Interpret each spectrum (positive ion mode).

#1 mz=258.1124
72.0814   30.9 C4H10N+ (loss of C11H6O3) / 86.0970   51.7 / 88.0762   79.3 C4H10NO+ (loss of C11H6O2)
100.0397   40.1 C4H6NO2+ (loss of C11H10O) / 103.0546   25.3 C8H7+ (loss of C7H9NO3) / 121.0650   46.5 C8H9O+ (loss of C7H7NO2)
154.0862   34.8 C8H12NO2+ (loss of C7H4O) / 172.0755   28.8 C11H10NO+ (loss of C4H6O2) / 182.0603   26.6 C12H8NO+ (loss of C3H8O2)
182.0812   29.2 C9H12NO3+ (loss of C6H4) / 199.1692   48.3 / 200.0708   100.0 C12H10NO2+ (loss of C3H6O)
214.0865   26.5 C13H12NO2+ (loss of C2H4O) / 224.1645   24.6
Interpretation: C15H16NO3+; most likely C15H15NO3 as [M+H]+. No structure assigned. Eluted at 9.1 min.

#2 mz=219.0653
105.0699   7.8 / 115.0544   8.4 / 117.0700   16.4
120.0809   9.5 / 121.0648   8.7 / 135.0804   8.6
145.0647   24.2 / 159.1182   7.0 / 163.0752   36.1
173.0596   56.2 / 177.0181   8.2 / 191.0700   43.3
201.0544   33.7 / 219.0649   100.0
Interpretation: Precursor loses H2O to 201.0544, CO to 191.0700, CH2O2 to 173.0596, C2H2O3 to 145.0647. By mass alone: 145.0647 C10H9O+, 121.0648 C8H9O+, 117.0700 C9H9+, 115.0544 C9H7+, 105.0699 C8H9+. No confident formula. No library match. Eluted at 9.1 min.

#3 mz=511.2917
72.0814   74.4 C4H10N+ / 73.0847   18.7 / 98.0604   41.5 C5H8NO+
120.0810   81.5 C8H10N+ / 121.0843   45.8 / 140.0705   40.8 C7H10NO2+
145.0759   18.1 C9H9N2+ / 182.0811   100.0 C9H12NO3+ / 194.0963   14.5 C14H12N+
219.1491   23.4 C13H19N2O+ / 220.1525   26.2 / 228.0840   25.4
248.1473   18.1 / 351.1577   20.2 C20H21N3O3+•
Interpretation: C28H39N4O5+; most likely C28H38N4O5 as [M+H]+. No structure assigned. Eluted at 9.1 min.
Ranked candidates for C28H38N4O5 [M+H]+: Bilaid A, CC(C)C(NC(=O)C(N)Cc1ccccc1)C(=O)NC(C(=O)NC(Cc1ccccc1)C(=O)O)C(C)C 0.10; none of these 0.90

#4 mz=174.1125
86.0970   100.0 C5H12N+ (loss of C3H4O3) / 91.0547   6.2 C7H7+ (loss of CH9NO3) / 100.0220   10.1
100.0761   31.8 C5H10NO+ (loss of C3H6O2) / 105.0702   7.7 / 110.0604   5.5 C6H8NO+ (loss of C2H8O2)
114.0917   30.8 C6H12NO+ (loss of C2H4O2) / 117.0702   7.4 / 118.0655   9.0
128.0166   14.4 / 146.0272   6.8 / 146.0599   27.1
146.1173   6.3 C7H16NO2+ (loss of CO) / 156.0114   12.7
Interpretation: C8H16NO3+; most likely C8H15NO3 as [M+H]+. No structure assigned. Class: Carboxylic acids and derivatives. Eluted at 9.1 min.

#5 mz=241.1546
86.0969   100.0 C5H12N+ (loss of C7H9NO3) / 87.1002   41.4 / 113.0712   29.2 C5H9N2O+ (loss of C7H12O2)
120.0810   20.9 C8H10N+ (loss of C4H11NO3) / 129.0745   12.6 / 130.0756   14.4
141.0656   22.4 C6H9N2O2+ (loss of C6H12O) / 144.1018   20.9 C7H14NO2+ (loss of C5H7NO) / 160.1120   15.3 C11H14N+ (loss of CH7NO3)
172.0869   23.3 / 183.1396   17.9 / 187.1230   23.8 C12H15N2+ (loss of 3 H2O)
215.1181   19.3 / 216.0768   16.4
Interpretation: Ion formula probably C12H21N2O3+. Eluted at 9.2 min.

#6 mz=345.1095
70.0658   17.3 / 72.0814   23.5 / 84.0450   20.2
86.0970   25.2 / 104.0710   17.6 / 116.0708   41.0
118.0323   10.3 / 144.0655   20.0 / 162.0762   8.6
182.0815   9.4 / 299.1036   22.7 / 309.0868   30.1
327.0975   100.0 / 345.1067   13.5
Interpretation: Precursor loses CH2O2 to 299.1036. By mass alone: 162.0762 C6H12NO4+, 144.0655 C6H10NO3+, 116.0708 C5H10NO2+, 104.0710 C4H10NO2+, 86.0970 C5H12N+, 84.0450 C4H6NO+. Often a marker: 86.0970 (leucine or isoleucine immonium), 84.0450 (glutamate or glutamine fragment); isomers are possible. No confident formula. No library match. Eluted at 9.2 min.

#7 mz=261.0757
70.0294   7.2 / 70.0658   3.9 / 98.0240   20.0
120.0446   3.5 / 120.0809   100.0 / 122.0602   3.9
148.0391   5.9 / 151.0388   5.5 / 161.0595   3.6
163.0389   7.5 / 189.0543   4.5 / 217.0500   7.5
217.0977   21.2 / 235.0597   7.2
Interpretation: By mass alone: 151.0388 C8H7O3+, 98.0240 C4H4NO2+. No confident formula. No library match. Eluted at 9.2 min.

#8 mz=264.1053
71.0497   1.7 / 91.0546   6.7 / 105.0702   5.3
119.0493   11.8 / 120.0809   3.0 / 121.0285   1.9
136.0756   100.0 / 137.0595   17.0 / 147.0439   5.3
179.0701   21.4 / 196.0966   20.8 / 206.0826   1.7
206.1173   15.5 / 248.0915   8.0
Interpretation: Candidate ion formulas, none certain: C14H18NO2S+ (score 0.80, explains 56%). The first would be C14H17NO2S as [M+H]+. Under C14H18NO2S+: main product ions: 206.1173 C12H16NO2+, 147.0439 C9H7O2+, 137.0595 C8H9O2+, 136.0756 C8H10NO+, 119.0493 C8H7O+, 105.0702 C8H9+, 91.0546 C7H7+. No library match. Eluted at 9.2 min.

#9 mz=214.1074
70.0658   12.7 C4H8N+ (loss of C6H8O4) / 86.0970   10.1 C5H12N+ (loss of C5H4O4) / 87.0446   7.0 C4H7O2+ (loss of C6H9NO2)
91.0547   9.8 C7H7+ (loss of C3H9NO4) / 105.0702   7.7 C8H9+ (loss of C2H7NO4) / 120.0810   69.3 C8H10N+ (loss of C2H6O4)
121.0844   100.0 / 125.0473   62.0 C6H7NO2+• / 138.0550   18.4 C7H8NO2+ (loss of C3H8O2)
170.0609   6.2 / 171.0999   10.2 / 188.0704   8.3
188.1261   8.0 / 197.9775   17.1
Interpretation: C10H16NO4+; most likely C10H15NO4 as [M+H]+. No structure assigned. Eluted at 9.2 min.

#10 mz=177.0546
80.0500   29.0 / 91.0547   38.1 C7H7+ (loss of C3H2O3) / 95.0496   12.0 C6H7O+ (loss of C4H2O2)
105.0703   32.4 C8H9+ (loss of C2O3) / 109.0651   10.7 / 119.0494   93.3 C8H7O+ (loss of C2H2O2)
119.0857   17.7 / 121.0843   14.6 / 133.0649   54.8 C9H9O+ (loss of CO2)
133.1012   15.6 / 137.0597   56.7 / 147.0441   16.7 C9H7O2+ (loss of CH2O)
151.0754   36.3 / 161.0596   100.0
Interpretation: Composition C10H9O3+; not identified further. Eluted at 9.2 min.

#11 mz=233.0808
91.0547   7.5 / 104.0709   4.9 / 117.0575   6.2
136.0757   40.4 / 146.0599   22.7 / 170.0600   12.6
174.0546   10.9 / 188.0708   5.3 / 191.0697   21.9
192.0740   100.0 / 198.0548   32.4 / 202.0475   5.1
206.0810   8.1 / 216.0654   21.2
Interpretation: Ion formula probably C13H13O4+. Possibly formed in the source. Some main peaks are unassigned, so the spectrum may be mixed. Eluted at 9.2 min.

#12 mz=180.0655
70.0658   21.5 / 72.0814   23.0 / 94.0656   25.8 C6H8N+ (loss of C3H2O3)
98.0604   24.8 C5H8NO+ (loss of C4H2O2) / 100.0397   46.5 C4H6NO2+ (loss of C5H4O) / 108.0447   34.0 C6H6NO+ (loss of C3H4O2)
122.0602   32.8 C7H8NO+ (loss of C2H2O2) / 124.0394   18.4 C6H6NO2+ (loss of C3H4O) / 136.0756   62.5 C8H10NO+ (loss of CO2)
150.0185   19.5 C7H4NO3+ (loss of C2H6) / 154.0862   30.6 / 164.0164   24.1
164.0705   100.0 / 167.0035   18.0
Interpretation: Composition C9H10NO3+; not identified further. Eluted at 9.2 min.

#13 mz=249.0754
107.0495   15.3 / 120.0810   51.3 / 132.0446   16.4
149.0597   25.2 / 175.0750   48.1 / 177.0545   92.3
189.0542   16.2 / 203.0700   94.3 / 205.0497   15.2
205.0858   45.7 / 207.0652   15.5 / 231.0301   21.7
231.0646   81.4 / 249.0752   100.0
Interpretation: Precursor loses H2O to 231.0646, CO2 to 205.0858, CH2O2 to 203.0700, C2H2O3 to 175.0750. By mass alone: 107.0495 C7H7O+. No confident formula. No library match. Eluted at 9.3 min.

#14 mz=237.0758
121.0286   25.4 C7H5O2+ (loss of C5H8O3) / 121.0649   6.0 C8H9O+ (loss of C4H4O4) / 135.0441   8.9 C8H7O2+ (loss of C4H6O3)
135.0805   6.2 C9H11O+ (loss of C3H2O4) / 163.0389   76.4 C9H7O3+ (loss of C3H6O2) / 163.0751   35.2 C10H11O2+ (loss of C2H2O3)
167.0338   5.5 C8H7O4+ (loss of C4H6O) / 177.0182   75.9 C9H5O4+ (loss of C3H8O) / 191.0338   64.8 C10H7O4+ (loss of C2H6O)
191.0697   14.8 / 193.0494   5.5 C10H9O4+ (loss of C2H4O) / 201.0544   7.3 C12H9O3+ (loss of 2 H2O)
219.0651   100.0 C12H11O4+ (loss of H2O) / 237.0747   6.6 precursor
Interpretation: Tentatively Orthosporin, CC(O)Cc1cc2cc(O)cc(O)c2c(=O)o1 (C12H12O5, [M+H]+). Class: Isocoumarins and derivatives. Eluted at 9.3 min.
Ranked candidates for C12H12O5 [M+H]+: Orthosporin, CC(O)Cc1cc2cc(O)cc(O)c2c(=O)o1 0.66; none of these 0.34

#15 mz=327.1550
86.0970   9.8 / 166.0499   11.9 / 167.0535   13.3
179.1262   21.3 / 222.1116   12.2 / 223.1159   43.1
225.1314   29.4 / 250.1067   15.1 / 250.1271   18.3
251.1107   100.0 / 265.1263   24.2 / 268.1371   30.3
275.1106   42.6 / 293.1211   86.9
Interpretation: By mass alone: 166.0499 C8H8NO3+, 86.0970 C5H12N+. No confident formula. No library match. Eluted at 9.3 min.

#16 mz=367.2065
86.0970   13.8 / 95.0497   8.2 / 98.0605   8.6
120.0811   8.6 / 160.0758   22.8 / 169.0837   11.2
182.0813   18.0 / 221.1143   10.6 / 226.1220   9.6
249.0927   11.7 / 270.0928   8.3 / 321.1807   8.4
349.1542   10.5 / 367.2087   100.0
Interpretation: By mass alone: 160.0758 C10H10NO+, 120.0811 C8H10N+, 98.0605 C5H8NO+, 95.0497 C6H7O+, 86.0970 C5H12N+. Often a marker: 120.0811 (phenylalanine immonium); isomers are possible. No confident formula. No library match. Eluted at 9.3 min.

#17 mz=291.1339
79.0548   49.0 C6H7+ / 81.0705   100.0 C6H9+ / 83.0861   34.9 C6H11+
91.0547   53.4 C7H7+ / 93.0703   57.0 C7H9+ (loss of C8H10N2O4) / 95.0860   49.6 C7H11+ (loss of C8H8N2O4)
105.0702   63.6 C8H9+ (loss of C7H10N2O4) / 107.0858   36.6 C8H11+ (loss of C7H8N2O4) / 119.0857   38.7 C9H11+ (loss of C6H8N2O4)
121.1014   32.5 C9H13+ (loss of C6H6N2O4) / 145.1012   37.6 C11H13+ (loss of C4H6N2O4) / 159.1168   33.6 C12H15+ (loss of C3H4N2O4)
190.0764   46.4 / 275.2003   44.8
Interpretation: Ion formula probably C15H19N2O4+. A better scan would help confirm this. Eluted at 9.3 min.

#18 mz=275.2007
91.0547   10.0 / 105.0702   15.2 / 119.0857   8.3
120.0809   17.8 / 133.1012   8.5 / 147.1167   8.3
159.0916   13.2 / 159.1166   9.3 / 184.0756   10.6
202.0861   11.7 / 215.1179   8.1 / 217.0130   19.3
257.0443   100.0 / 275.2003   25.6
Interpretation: By mass alone: 147.1167 C11H15+, 133.1012 C10H13+, 119.0857 C9H11+, 105.0702 C8H9+, 91.0547 C7H7+. No confident formula. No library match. Eluted at 9.3 min.

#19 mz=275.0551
91.0547   3.3 / 105.0702   4.8 / 120.0809   7.7
133.1012   2.8 / 137.0233   3.5 / 159.0916   6.8
184.0757   5.1 / 202.0861   6.0 / 215.0339   4.3 C12H7O4+ (loss of C2H4O2)
215.1179   3.6 / 217.0131   12.6 / 229.0493   3.0
257.0443   100.0 C14H9O5+ (loss of H2O) / 275.0536   3.4 precursor
Interpretation: C14H11O6+; most likely C14H10O6 as [M+H]+. No structure assigned. Eluted at 9.3 min.

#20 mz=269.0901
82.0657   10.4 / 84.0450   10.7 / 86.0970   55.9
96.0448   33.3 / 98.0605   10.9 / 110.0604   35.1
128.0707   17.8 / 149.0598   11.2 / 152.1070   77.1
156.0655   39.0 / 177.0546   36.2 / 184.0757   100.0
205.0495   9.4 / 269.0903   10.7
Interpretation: Precursor loses C2H8NO4P to 128.0707. By mass alone: 128.0707 C6H10NO2+, 110.0604 C6H8NO+, 98.0605 C5H8NO+, 96.0448 C5H6NO+, 86.0970 C5H12N+, 84.0450 C4H6NO+, 82.0657 C5H8N+. No confident formula. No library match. Eluted at 9.4 min.

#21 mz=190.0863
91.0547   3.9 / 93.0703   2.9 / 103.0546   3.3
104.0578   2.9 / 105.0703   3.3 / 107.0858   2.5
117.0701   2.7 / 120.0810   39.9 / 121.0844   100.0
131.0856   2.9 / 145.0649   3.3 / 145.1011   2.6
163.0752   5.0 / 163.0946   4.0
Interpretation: Ion formula probably C11H12NO2+. Some main peaks are unassigned, so the spectrum may be mixed. Eluted at 9.4 min.

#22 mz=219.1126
84.0813   84.0 C5H10N+ (loss of C7H5NO2) / 105.0702   11.9 C8H9+ (loss of C4H6N2O2) / 117.0700   11.6 C9H9+ (loss of C3H6N2O2)
120.0445   83.6 C7H6NO+ (loss of C5H9NO) / 131.0857   12.7 C10H11+ (loss of C2H4N2O2) / 145.0759   67.2 C9H9N2+ (loss of C3H6O2)
145.1007   13.6 C11H13+ (loss of CH2N2O2) / 148.0392   82.7 C8H6NO2+ (loss of C4H9N) / 149.0707   21.1 C8H9N2O+ (loss of C4H6O)
159.1167   22.4 / 160.0756   12.1 C10H10NO+ (loss of C2H5NO) / 162.0912   10.2 C10H12NO+ (loss of C2H3NO)
191.1178   74.6 C11H15N2O+ (loss of CO) / 219.1126   100.0 precursor
Interpretation: C12H15N2O2+; most likely C12H14N2O2 as [M+H]+. No structure assigned. Eluted at 9.4 min.

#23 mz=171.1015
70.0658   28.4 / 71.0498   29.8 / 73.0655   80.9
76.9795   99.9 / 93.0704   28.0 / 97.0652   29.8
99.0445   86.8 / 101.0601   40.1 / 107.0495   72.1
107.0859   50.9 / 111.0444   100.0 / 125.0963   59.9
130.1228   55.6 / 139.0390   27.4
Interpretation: Precursor loses CH2O2 to 125.0963, CH2O2 + H2O to 107.0859. By mass alone: 125.0963 C8H13O+, 111.0444 C6H7O2+, 107.0859 C8H11+, 101.0601 C5H9O2+, 99.0445 C5H7O2+, 97.0652 C6H9O+, 93.0704 C7H9+. No confident formula. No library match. Eluted at 9.4 min.

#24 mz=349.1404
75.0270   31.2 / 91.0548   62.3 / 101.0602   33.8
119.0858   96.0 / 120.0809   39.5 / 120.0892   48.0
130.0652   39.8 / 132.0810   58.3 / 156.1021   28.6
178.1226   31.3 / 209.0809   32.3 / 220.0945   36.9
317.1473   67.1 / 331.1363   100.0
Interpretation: By mass alone: 156.1021 C8H14NO2+, 132.0810 C9H10N+, 130.0652 C9H8N+, 120.0809 C8H10N+, 119.0858 C9H11+, 101.0602 C5H9O2+, 91.0548 C7H7+. Often a marker: 130.0652 (indole methylene), 120.0809 (phenylalanine immonium), 91.0548 (benzyl or tropylium); isomers are possible. No confident formula. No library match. Eluted at 9.4 min.

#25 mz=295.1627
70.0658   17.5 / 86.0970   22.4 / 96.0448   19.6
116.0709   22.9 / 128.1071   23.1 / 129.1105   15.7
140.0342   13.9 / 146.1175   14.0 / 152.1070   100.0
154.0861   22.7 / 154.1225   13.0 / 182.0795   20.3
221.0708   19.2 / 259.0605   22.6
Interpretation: By mass alone: 154.1225 C9H16NO+, 152.1070 C9H14NO+, 146.1175 C7H16NO2+, 128.1071 C7H14NO+, 116.0709 C5H10NO2+, 96.0448 C5H6NO+, 86.0970 C5H12N+. Often a marker: 86.0970 (leucine or isoleucine immonium); isomers are possible. No confident formula. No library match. Eluted at 9.4 min.

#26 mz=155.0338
71.0498   87.1 C4H7O+ (loss of C3O3) / 81.0340   100.0 C5H5O+ (loss of C2H2O3) / 83.0133   8.6 C4H3O2+ (loss of C3H4O2)
85.0653   14.8 / 95.0496   14.7 / 95.0690   4.2
95.0859   18.1 / 97.0652   32.3 / 99.0444   44.6 C5H7O2+ (loss of C2O2)
109.0287   44.5 C6H5O2+ (loss of CH2O2) / 109.1015   4.3 / 127.0391   22.8 C6H7O3+ (loss of CO)
137.0232   10.6 C7H5O3+ (loss of H2O) / 155.0338   18.4 precursor
Interpretation: Likely patulin, O=C1C=C2C(=CCOC2O)O1 or a close isomer (C7H6O4, [M+H]+). Eluted at 9.5 min.
Ranked candidates for C7H6O4 [M+H]+: patulin, O=C1C=C2C(=CCOC2O)O1 0.49; neopatulin, O=C1C=C2COC(O)C=C2O1 0.06; none of these 0.45

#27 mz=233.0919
99.0557   12.2 C4H7N2O+ (loss of C8H6O2) / 107.0495   19.3 C7H7O+ (loss of C5H6N2O2) / 111.0556   19.0 C5H7N2O+ (loss of C7H6O2)
120.0810   13.2 C8H10N+ (loss of C4H3NO3) / 134.0601   45.4 C8H8NO+ (loss of C4H5NO2) / 136.0757   16.6 C8H10NO+ (loss of C4H3NO2)
145.0648   24.9 C10H9O+ (loss of C2H4N2O2) / 160.0757   20.4 C10H10NO+ (loss of C2H3NO2) / 162.0551   10.5 C9H8NO2+ (loss of C3H5NO)
162.0913   100.0 C10H12NO+ (loss of C2HNO2) / 188.1433   10.5 / 205.0973   39.0 C11H13N2O2+ (loss of CO)
215.0338   95.8 / 233.0933   58.5 precursor
Interpretation: Ion formula probably C12H13N2O3+. Eluted at 9.5 min.

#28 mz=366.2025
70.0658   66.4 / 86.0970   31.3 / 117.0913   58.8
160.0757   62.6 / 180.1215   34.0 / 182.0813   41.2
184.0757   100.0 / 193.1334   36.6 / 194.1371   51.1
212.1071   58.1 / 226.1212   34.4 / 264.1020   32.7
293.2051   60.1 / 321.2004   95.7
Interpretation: By mass alone: 160.0757 C10H10NO+, 117.0913 C6H13O2+, 86.0970 C5H12N+. No confident formula. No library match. Eluted at 9.5 min.

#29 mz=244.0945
70.0658   64.0 C4H8N+ (loss of C8H7NaO3) / 86.0969   4.5 C5H12N+ (loss of C7H3NaO3) / 91.0547   3.2
98.0605   26.1 C5H8NO+ (loss of C7H7NaO2) / 103.0545   3.1 / 105.0702   2.8
120.0810   100.0 C8H10N+ (loss of C4H5NaO3) / 131.0490   2.4 / 154.0737   15.8
159.0917   2.4 / 160.0756   3.9 / 172.1120   7.3
199.0750   2.4 / 217.1336   8.4
Interpretation: C12H15NNaO3+; most likely C12H15NO3 as [M+Na]+. No structure assigned. Another ion of the same compound would help confirm this. Eluted at 9.5 min.

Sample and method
Organism listed for the study: Streptomyces
Acquired on: Q Exactive
Run details: extract: methanol; genotype: wild type
Data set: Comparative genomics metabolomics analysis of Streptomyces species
